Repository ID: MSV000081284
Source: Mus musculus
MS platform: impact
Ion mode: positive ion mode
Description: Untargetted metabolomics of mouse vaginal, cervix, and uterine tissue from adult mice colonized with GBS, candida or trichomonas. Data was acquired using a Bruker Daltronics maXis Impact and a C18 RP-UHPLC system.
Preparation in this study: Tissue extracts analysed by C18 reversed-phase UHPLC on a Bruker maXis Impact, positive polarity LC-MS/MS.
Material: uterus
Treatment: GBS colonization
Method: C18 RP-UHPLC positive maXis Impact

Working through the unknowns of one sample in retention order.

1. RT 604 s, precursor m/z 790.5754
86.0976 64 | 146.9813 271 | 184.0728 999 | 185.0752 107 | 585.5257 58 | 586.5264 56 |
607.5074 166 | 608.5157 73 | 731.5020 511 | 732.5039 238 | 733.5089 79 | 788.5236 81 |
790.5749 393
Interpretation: Neutral losses: C3H9N to 731.5020. Tentative composition C44H82NNaO7P+. Likely class: Glycerophospholipids.

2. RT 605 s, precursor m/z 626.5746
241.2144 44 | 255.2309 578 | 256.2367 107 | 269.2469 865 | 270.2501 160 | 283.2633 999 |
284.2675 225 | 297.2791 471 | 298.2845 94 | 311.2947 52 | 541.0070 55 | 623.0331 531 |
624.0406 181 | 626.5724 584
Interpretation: Ranked ion formulas (unconfirmed): C38H76NO5+ (score 0.26, explains 50%).

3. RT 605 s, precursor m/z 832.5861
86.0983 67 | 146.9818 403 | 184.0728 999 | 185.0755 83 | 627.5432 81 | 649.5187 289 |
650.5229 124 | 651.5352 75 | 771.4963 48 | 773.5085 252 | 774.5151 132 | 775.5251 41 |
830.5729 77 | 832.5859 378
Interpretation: Tentative composition C46H84NNaO8P+. Likely class: Glycerophospholipids.

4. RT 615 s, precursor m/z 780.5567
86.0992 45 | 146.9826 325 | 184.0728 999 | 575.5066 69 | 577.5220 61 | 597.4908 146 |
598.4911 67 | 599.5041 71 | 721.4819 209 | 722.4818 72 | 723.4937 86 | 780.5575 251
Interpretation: Neutral losses: C3H9N to 721.4819. Tentative composition C42H80NNaO8P+. Likely class: Glycerophospholipids.

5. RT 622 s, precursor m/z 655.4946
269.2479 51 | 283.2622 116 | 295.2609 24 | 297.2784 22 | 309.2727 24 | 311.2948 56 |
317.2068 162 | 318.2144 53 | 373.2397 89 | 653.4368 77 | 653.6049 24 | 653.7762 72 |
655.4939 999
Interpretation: Tentative composition C39H68NaO6+.

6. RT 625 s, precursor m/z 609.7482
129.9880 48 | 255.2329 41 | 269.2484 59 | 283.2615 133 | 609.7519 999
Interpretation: Likely inorganic or metal-containing ion. This scan alone may not settle the call.

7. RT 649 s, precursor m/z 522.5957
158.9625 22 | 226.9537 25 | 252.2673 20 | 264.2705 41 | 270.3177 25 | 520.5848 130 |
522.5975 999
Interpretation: Ion formula C36H76N+; adduct and structure open. This scan alone may not settle the call.

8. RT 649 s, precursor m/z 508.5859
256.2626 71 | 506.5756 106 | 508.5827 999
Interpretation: Likely inorganic or metal-containing ion. This scan alone may not settle the call.
